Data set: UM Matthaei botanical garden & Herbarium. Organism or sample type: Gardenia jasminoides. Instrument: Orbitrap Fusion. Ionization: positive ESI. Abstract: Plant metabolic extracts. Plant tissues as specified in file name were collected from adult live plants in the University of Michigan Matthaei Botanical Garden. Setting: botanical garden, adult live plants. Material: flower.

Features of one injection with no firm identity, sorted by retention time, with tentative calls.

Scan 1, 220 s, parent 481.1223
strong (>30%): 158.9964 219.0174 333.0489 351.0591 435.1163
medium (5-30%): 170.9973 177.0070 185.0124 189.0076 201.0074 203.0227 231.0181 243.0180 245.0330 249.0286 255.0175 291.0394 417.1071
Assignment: Mass differences fit CH2O2 to 435.1163, CH2O2 + H2O to 417.1071.

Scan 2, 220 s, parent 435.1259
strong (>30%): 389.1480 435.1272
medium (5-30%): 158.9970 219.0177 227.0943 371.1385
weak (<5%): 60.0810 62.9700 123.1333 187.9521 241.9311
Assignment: Composition C16H28KO11+; not identified further. Another ion of the same compound would help confirm this.

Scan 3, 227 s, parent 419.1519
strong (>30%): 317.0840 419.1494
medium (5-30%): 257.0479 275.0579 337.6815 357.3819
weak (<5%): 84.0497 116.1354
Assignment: Candidate ion formulas, none certain: C22H27O6S+ 0.66; C25H24ClN2O2+ 0.11. If C22H27O6S+: fragments: 317.0840 C17H17O4S+, 275.0579 C11H15O6S+, 257.0479 C11H13O5S+.

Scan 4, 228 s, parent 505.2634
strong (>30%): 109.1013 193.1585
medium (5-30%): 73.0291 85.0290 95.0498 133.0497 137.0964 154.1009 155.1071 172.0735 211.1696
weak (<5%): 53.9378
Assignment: [M+H]+ of C24H40O11; a weak lead is CC1=C(CCC(C)OC2OC(COC3OCC(O)C(O)C3O)C(O)C(O)C2O)C(C)(C)CC(=O)C1 or something close to it. (p = 0.58).
Peak assignments: 73.0291 = C3H5O2+ | 85.0290 = C4H5O2+ | 95.0498 = C6H7O+ | 109.1013 = C8H13+ | 133.0497 = C5H9O4+ | 137.0964 = C9H13O+ | 155.1071 = C9H15O2+ | 193.1585 = C13H21O+ | 211.1696 = C13H23O2+

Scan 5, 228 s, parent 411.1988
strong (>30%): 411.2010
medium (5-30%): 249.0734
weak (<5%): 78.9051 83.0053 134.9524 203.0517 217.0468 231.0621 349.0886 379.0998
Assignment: Tentative composition C19H32NaO8+. (p = 0.73).
Peak assignments: 203.0517 = C6H12NaO6+ | 249.0734 = C11H14NaO5+ (C8H18O3 lost) | 411.2010 = C19H32NaO8+ (precursor)
Chance of each structure for C19H32O8 [M+Na]+: 0.14 Dihydroroseoside, CC(C=CC1(O)C(C)CC(=O)CC1(C)C)OC1OC(CO)C(O)C(O)C1O | 0.86 not listed

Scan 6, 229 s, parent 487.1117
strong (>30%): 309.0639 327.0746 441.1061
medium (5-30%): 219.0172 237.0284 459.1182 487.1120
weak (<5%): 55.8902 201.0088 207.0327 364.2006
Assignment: Mass differences fit CO to 459.1182, CH2O2 to 441.1061. Candidate ion formulas, none certain: C18H23N4O10S+ 0.09.

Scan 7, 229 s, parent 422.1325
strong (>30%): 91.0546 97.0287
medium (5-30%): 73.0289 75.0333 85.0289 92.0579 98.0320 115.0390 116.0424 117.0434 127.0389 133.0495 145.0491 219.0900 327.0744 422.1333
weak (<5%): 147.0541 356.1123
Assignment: Fragments with one fitting formula: 133.0495 C5H9O4+, 127.0389 C6H7O3+, 115.0390 C5H7O3+, 97.0287 C5H5O2+, 91.0546 C7H7+, 85.0289 C4H5O2+, 73.0289 C3H5O2+.

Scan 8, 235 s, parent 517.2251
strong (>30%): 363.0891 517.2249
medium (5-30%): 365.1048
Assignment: Likely formula C22H38O12 ([M+Na]+, ion C22H38NaO12+). (p = 0.99).
Peak assignments: 363.0891 = C12H20NaO11+ (C10H18O lost) | 365.1048 = C12H22NaO11+ (C10H16O lost) | 517.2249 = C22H38NaO12+ (precursor)

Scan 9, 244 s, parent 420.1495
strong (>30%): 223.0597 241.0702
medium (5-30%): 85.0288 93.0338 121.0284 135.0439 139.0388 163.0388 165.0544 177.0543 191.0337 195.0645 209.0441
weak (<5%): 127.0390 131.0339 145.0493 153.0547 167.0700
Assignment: [M+NH4]+ of C17H22O11; a weak lead is 10-methylixoside, COC(=O)C1=CCC2C(C(=O)O)=COC(OC3OC(CO)C(O)C(O)C3O)C12 or something close to it. (p = 0.50).
Peak assignments: 85.0288 = C4H5O2+ | 93.0338 = C6H5O+ | 121.0284 = C7H5O2+ | 135.0439 = C8H7O2+ | 139.0388 = C7H7O3+ | 145.0493 = C6H9O4+ | 163.0388 = C9H7O3+ | 165.0544 = C9H9O3+ | 167.0700 = C9H11O3+ | 177.0543 = C10H9O3+ | 191.0337 = C10H7O4+ | 195.0645 = C10H11O4+ | 209.0441 = C10H9O5+ | 223.0597 = C11H11O5+ (C6H15NO6 lost) | 241.0702 = C11H13O6+ (C6H13NO5 lost)

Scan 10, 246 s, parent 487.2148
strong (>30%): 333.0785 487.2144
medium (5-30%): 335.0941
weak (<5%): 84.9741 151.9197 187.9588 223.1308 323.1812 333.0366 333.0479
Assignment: [M+Na]+ of C21H36O11; a weak lead is C=CC(C)(CCC=C(C)CO)OC1OC(COC2OCC(O)C(O)C2O)C(O)C(O)C1O or something close to it. Class: Fatty Acyls. (p = 0.51).
Peak assignments: 333.0785 = C11H18NaO10+ (C10H18O lost) | 335.0941 = C11H20NaO10+ (C10H16O lost) | 487.2144 = C21H36NaO11+ (precursor)
Chance of each structure for C21H36O11 [M+Na]+: 0.17 C=CC(C)(CCC=C(C)CO)OC1OC(COC2OCC(O)C(O)C2O)C(O)C(O)C1O | 0.83 not listed

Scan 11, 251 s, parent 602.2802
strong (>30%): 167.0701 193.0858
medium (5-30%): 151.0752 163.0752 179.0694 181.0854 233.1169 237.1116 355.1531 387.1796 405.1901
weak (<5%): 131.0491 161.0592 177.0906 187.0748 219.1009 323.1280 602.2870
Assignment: [M+NH4]+ of C28H40O13; a weak lead is COc1cc(CC(CO)C(COC2OC(CO)C(O)C(O)C2O)Cc2cc(OC)c(O)c(OC)c2)cc(OC)c1O or something close to it. Class: Lignan glycosides. (p = 0.51).
Peak assignments: 151.0752 = C9H11O2+ | 161.0592 = C10H9O2+ | 163.0752 = C10H11O2+ | 167.0701 = C9H11O3+ | 177.0906 = C11H13O2+ | 179.0694 = C10H11O3+ | 181.0854 = C10H13O3+ | 193.0858 = C11H13O3+ | 233.1169 = C14H17O3+ | 237.1116 = C13H17O4+ | 323.1280 = C20H19O4+ | 405.1901 = C22H29O7+ (C6H15NO6 lost) | 602.2870 = C28H44NO13+ (precursor)
Chance of each structure for C28H40O13 [M+NH4]+: 0.23 COc1cc(CC(CO)C(COC2OC(CO)C(O)C(O)C2O)Cc2cc(OC)c(O)c(OC)c2)cc(OC)c1O | 0.04 COCC(Cc1cc(OC)c(O)c(OC)c1)C(COC1OC(CO)C(O)C(O)C1O)Cc1cc(O)c(O)c(OC)c1 | 0.03 COc1cc(CC(CO)C(CO)Cc2cc(OC)c(OC3OC(CO)C(O)C(O)C3O)c(OC)c2)cc(OC)c1O | 0.70 not listed

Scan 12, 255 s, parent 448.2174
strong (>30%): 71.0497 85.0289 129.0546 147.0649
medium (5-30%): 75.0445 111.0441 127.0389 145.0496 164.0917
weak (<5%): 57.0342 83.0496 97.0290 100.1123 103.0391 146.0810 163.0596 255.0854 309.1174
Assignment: [M+NH4]+ of C20H30O10; a weak lead is CC1OC(OC2C(O)C(CO)OC(OCCc3ccccc3)C2O)C(O)C(O)C1O or something close to it. (p = 0.52).
Peak assignments: 71.0497 = C4H7O+ | 75.0445 = C3H7O2+ | 83.0496 = C5H7O+ | 85.0289 = C4H5O2+ | 111.0441 = C6H7O2+ | 127.0389 = C6H7O3+ | 129.0546 = C6H9O3+ | 145.0496 = C6H9O4+ | 147.0649 = C6H11O4+ | 163.0596 = C6H11O5+ | 164.0917 = C6H14NO4+
Chance of each structure for C20H30O10 [M+NH4]+: 0.30 2-Phenylethyl D-rutinoside, CC1OC(OCC2OC(OCCc3ccccc3)C(O)C(O)C2O)C(O)C(O)C1O | 0.05 CC1OC(OC2C(O)C(CO)OC(OCCc3ccccc3)C2O)C(O)C(O)C1O | 0.04 CC1OC(OC2C(OCCc3ccccc3)OC(CO)C(O)C2O)C(O)C(O)C1O | 0.61 not listed

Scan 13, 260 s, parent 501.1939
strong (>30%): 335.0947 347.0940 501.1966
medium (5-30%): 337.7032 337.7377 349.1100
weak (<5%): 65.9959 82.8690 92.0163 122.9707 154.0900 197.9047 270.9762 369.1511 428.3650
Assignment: Tentative composition C21H34NaO12+. (p = 0.86).
Peak assignments: 335.0947 = C11H20NaO10+ (C10H14O2 lost) | 347.0940 = C12H20NaO10+ (C9H14O2 lost) | 349.1100 = C12H22NaO10+ (C9H12O2 lost) | 369.1511 = C16H26NaO8+ (C5H8O4 lost) | 501.1966 = C21H34NaO12+ (precursor)

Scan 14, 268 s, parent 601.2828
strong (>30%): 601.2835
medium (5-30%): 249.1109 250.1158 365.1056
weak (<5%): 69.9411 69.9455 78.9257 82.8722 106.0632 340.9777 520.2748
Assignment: Composition C27H46NaO13+; not identified further. This scan alone may not settle the call.

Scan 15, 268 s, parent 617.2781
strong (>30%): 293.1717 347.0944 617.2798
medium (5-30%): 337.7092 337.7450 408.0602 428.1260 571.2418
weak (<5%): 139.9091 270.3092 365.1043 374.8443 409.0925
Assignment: Tentative composition C27H46NaO14+. (p = 0.81).
Peak assignments: 293.1717 = C15H26NaO4+ | 347.0944 = C12H20NaO10+ | 365.1043 = C12H22NaO11+ | 617.2798 = C27H46NaO14+ (precursor)

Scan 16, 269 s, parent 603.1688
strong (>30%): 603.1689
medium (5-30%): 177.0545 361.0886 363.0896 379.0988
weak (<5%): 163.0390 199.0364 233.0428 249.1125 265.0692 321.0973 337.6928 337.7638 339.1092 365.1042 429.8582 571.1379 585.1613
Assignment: [M+Na]+ of C27H32O14; a weak lead is COC(=O)C1=COC(OC2OC(COC(=O)C=Cc3ccc(O)c(OC)c3)C(O)C(O)C2O)C2C(CO)=CC(O)C12 or something close to it. (p = 0.51).
Peak assignments: 163.0390 = C9H7O3+ | 177.0545 = C10H9O3+ | 199.0364 = C10H8NaO3+ | 233.0428 = C10H10NaO5+ | 249.1125 = C14H17O4+ | 265.0692 = C11H14NaO6+ | 321.0973 = C16H17O7+ | 361.0886 = C16H18NaO8+ | 363.0896 = C12H20NaO11+ | 379.0988 = C16H20NaO9+ | 603.1689 = C27H32NaO14+ (precursor)
Chance of each structure for C27H32O14 [M+Na]+: 0.05 COC(=O)C1=COC(OC2OC(CO)C(O)C(O)C2OC(=O)C=Cc2ccc(OC)c(O)c2)C2C(CO)=CC(O)C12 (in silico) | 0.05 COC(=O)C1=COC(OC2OC(COC(=O)C=Cc3ccc(O)c(OC)c3)C(O)C(O)C2O)C2C(CO)=CC(O)C12 | 0.03 COC(=O)C1=COC(OC2OC(CO)C(O)C(O)C2OC(=O)C=Cc2ccc(O)c(OC)c2)C2C(CO)=CC(O)C12 (in silico) | 0.87 not listed

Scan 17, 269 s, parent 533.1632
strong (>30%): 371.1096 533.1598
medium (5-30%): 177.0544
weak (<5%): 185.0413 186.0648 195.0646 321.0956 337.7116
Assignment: Tentative composition C24H30NaO12+. (p = 0.89).
Peak assignments: 177.0544 = C10H9O3+ | 371.1096 = C18H20NaO7+ (C6H10O5 lost) | 533.1598 = C24H30NaO12+ (precursor)

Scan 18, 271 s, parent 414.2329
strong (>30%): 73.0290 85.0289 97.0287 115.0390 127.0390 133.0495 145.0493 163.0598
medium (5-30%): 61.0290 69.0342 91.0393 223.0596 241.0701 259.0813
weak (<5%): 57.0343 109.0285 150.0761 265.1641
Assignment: [M+NH4]+ of C17H32O10; a weak lead is hexyl 6-O-pentopyranosylhexopyranoside, CCCCCCOC1OC(COC2OCC(O)C(O)C2O)C(O)C(O)C1O or something close to it. Class: Fatty Acyls. (p = 0.53).
Peak assignments: 57.0343 = C3H5O+ | 61.0290 = C2H5O2+ | 69.0342 = C4H5O+ | 73.0290 = C3H5O2+ | 85.0289 = C4H5O2+ | 91.0393 = C3H7O3+ | 97.0287 = C5H5O2+ | 115.0390 = C5H7O3+ | 127.0390 = C6H7O3+ | 133.0495 = C5H9O4+ | 145.0493 = C6H9O4+ | 150.0761 = C5H12NO4+ | 163.0598 = C6H11O5+ | 223.0596 = C11H11O5+ (C6H25NO5 lost)
Chance of each structure for C17H32O10 [M+NH4]+: 0.42 hexyl 6-O-pentopyranosylhexopyranoside, CCCCCCOC1OC(COC2OCC(O)C(O)C2O)C(O)C(O)C1O | 0.09 1-Hexanol arabinosylglucoside, CCCCCCOC1OC(COC2OC(CO)C(O)C2O)C(O)C(O)C1O | 0.49 not listed

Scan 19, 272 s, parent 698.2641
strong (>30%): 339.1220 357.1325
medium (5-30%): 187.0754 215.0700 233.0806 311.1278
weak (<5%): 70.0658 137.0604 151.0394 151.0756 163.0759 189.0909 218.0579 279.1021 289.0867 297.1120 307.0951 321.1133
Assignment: Tentative composition C32H44NO16+. (p = 0.64).
Peak assignments: 137.0604 = C8H9O2+ | 151.0756 = C9H11O2+ | 187.0754 = C12H11O2+ | 215.0700 = C13H11O3+ | 233.0806 = C13H13O4+ | 311.1278 = C19H19O4+ | 339.1220 = C20H19O5+ | 357.1325 = C20H21O6+

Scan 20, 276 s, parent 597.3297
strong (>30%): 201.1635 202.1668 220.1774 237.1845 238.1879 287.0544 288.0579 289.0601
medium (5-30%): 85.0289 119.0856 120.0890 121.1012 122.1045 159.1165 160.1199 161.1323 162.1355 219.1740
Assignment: Composition C27H50NO13+; not identified further. The selected precursor is its M+1 isotope peak.

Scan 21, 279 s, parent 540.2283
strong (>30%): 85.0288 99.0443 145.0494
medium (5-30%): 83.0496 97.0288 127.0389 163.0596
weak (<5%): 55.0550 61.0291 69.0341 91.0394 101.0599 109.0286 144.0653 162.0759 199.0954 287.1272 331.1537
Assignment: Likely formula C22H34O14 ([M+NH4]+, ion C22H38NO14+). (p = 0.80).
Peak assignments: 83.0496 = C5H7O+ | 85.0288 = C4H5O2+ | 97.0288 = C5H5O2+ | 99.0443 = C5H7O2+ | 101.0599 = C5H9O2+ | 127.0389 = C6H7O3+ | 145.0494 = C6H9O4+ | 163.0596 = C6H11O5+ | 331.1537 = C19H23O5+

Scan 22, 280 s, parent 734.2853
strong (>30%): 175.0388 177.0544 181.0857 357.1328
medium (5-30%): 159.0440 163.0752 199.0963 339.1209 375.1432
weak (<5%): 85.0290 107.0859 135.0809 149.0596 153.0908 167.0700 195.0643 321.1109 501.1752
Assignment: Tentative composition C32H48NO18+. (p = 0.64).
Peak assignments: 149.0596 = C9H9O2+ | 159.0440 = C10H7O2+ | 163.0752 = C10H11O2+ | 175.0388 = C10H7O3+ | 177.0544 = C10H9O3+ | 181.0857 = C10H13O3+ | 195.0643 = C10H11O4+ | 199.0963 = C10H15O4+ | 357.1328 = C20H21O6+ | 375.1432 = C20H23O7+

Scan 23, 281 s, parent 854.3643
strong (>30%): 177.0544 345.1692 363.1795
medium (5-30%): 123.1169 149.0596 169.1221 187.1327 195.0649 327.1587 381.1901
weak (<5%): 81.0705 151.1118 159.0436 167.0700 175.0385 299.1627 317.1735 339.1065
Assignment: Fragments with one fitting formula: 169.1221 C10H17O2+, 123.1169 C9H15+.

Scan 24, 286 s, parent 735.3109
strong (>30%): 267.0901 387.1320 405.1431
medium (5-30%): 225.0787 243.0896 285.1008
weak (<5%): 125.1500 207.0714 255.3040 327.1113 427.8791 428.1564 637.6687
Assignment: Candidate ion formulas, none certain: C40H51N2O7S2+ 0.15.

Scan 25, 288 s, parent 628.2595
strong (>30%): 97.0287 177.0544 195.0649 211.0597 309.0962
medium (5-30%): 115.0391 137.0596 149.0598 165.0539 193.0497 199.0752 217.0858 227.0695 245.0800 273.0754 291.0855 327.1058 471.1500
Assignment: Tentative composition C29H42NO14+. (p = 0.84).
Peak assignments: 97.0287 = C5H5O2+ | 115.0391 = C5H7O3+ | 137.0596 = C8H9O2+ | 149.0598 = C9H9O2+ | 165.0539 = C9H9O3+ | 177.0544 = C10H9O3+ | 193.0497 = C10H9O4+ | 195.0649 = C10H11O4+ | 199.0752 = C13H11O2+ | 211.0597 = C10H11O5+ | 217.0858 = C13H13O3+ | 227.0695 = C14H11O3+ | 245.0800 = C14H13O4+ | 273.0754 = C15H13O5+ | 291.0855 = C15H15O6+ | 309.0962 = C15H17O7+ | 471.1500 = C21H27O12+ (C8H15NO2 lost)
